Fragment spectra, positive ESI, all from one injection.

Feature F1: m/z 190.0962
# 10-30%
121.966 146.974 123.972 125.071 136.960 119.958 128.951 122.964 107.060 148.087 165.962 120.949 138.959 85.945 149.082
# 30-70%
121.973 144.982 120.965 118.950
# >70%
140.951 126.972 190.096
No formula scored well. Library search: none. It comes off at 3.0 min.

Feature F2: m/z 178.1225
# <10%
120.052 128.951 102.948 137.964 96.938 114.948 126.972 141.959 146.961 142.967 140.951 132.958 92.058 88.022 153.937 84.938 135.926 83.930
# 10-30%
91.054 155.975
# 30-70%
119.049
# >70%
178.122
The ion is C11H16NO+. A better scan would help confirm this. Estimated probability 0.98. It comes off at 3.0 min.
Peaks:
  91.054 C7H7+ loss of C4H9NO
  119.049 C8H7O+ loss of C3H9N
  178.122 C11H16NO+ (precursor)

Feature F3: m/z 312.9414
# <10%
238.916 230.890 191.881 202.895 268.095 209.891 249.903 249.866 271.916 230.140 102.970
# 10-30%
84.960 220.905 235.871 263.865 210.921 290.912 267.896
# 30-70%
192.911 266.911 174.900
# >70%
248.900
Reads as inorganic or metal-containing ion. Estimated probability 0.80. It comes off at 3.0 min.

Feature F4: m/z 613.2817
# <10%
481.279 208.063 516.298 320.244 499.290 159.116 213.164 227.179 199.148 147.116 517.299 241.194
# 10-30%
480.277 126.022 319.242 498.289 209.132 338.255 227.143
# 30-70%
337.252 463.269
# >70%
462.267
The ion is C26H49N2O10S2+. It comes off at 3.0 min.

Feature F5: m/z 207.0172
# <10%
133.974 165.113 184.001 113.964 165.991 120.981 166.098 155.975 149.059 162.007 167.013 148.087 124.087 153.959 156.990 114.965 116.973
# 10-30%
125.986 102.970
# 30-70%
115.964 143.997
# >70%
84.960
Reads as inorganic or metal-containing ion. Estimated probability 0.80. It comes off at 3.0 min.

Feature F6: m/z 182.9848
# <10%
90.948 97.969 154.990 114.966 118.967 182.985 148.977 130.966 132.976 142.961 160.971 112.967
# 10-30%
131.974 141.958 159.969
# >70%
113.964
Reads as inorganic or metal-containing ion. Estimated probability 0.80. It comes off at 3.0 min.

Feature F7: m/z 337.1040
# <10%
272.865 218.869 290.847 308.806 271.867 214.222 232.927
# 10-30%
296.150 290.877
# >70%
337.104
The ion is C18H18NaO5+. This ion alone may not settle the call. It comes off at 3.0 min.

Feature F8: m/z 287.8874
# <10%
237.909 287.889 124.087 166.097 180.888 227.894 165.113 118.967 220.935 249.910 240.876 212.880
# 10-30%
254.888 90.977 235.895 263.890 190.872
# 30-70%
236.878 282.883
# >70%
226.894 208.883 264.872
Reads as inorganic or metal-containing ion. Estimated probability 0.80. It comes off at 3.1 min.

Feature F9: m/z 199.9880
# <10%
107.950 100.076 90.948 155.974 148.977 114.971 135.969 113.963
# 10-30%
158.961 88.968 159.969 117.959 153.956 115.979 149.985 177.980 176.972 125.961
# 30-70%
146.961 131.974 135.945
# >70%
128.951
Reads as inorganic or metal-containing ion. Estimated probability 0.80. It comes off at 3.1 min.

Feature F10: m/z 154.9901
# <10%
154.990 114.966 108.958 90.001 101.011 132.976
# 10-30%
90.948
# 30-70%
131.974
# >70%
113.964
Reads as inorganic or metal-containing ion. Estimated probability 0.80. It comes off at 3.1 min.

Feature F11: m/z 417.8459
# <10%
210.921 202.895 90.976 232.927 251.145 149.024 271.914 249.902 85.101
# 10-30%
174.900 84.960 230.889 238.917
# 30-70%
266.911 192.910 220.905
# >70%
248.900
Reads as inorganic or metal-containing ion. Estimated probability 0.80. It comes off at 3.1 min.

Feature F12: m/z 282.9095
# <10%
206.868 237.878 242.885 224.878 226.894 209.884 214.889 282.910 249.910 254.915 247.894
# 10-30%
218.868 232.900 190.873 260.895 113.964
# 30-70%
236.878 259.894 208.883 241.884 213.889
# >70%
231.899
Reads as inorganic or metal-containing ion. Estimated probability 0.80. It comes off at 3.1 min.

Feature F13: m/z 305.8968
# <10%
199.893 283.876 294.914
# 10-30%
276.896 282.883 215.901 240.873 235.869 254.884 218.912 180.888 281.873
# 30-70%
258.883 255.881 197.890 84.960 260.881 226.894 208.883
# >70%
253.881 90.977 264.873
Reads as inorganic or metal-containing ion. Estimated probability 0.80. It comes off at 3.1 min.

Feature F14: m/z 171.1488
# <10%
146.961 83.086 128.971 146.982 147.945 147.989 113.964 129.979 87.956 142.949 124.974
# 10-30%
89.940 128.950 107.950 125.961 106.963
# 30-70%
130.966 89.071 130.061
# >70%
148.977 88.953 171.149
The ion is C9H19N2O+. A better scan would help confirm this. Much of the strong signal is not assigned to this ion. It comes off at 3.1 min.

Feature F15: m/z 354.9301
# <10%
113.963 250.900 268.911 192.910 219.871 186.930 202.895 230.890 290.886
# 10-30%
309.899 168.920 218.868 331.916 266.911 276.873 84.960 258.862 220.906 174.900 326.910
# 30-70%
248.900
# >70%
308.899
Reads as inorganic or metal-containing ion. Estimated probability 0.80. It comes off at 3.1 min.

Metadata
Acquired on: Q Exactive
Run type: blank
Method: C18 UHPLC, Q Exactive, positive mode
Project: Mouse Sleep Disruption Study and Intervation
Keywords: Sleep Disruption
MassIVE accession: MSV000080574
